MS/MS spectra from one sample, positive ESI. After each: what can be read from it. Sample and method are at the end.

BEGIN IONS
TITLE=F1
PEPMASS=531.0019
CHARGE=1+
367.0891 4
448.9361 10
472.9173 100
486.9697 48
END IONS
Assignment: Reads as inorganic or metal-containing ion. This scan alone may not settle the call. Retention 2.7 min.

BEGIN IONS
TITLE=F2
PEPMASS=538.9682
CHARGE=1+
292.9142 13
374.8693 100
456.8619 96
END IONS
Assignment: Reads as inorganic or metal-containing ion. Retention 2.8 min.

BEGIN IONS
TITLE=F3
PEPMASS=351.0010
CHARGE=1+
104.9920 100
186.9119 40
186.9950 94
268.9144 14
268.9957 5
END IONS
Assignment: Likely salt cluster ion: C8H12O8Na5+. Retention 2.8 min.

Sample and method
Mass spectrometer: LTQ Velos ETD
Preparation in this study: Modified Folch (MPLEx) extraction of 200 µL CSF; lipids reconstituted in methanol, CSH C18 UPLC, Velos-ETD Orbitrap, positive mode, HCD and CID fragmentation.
Method: lipidomics LC-MS/MS positive mode
Run type: pooled QC
Project: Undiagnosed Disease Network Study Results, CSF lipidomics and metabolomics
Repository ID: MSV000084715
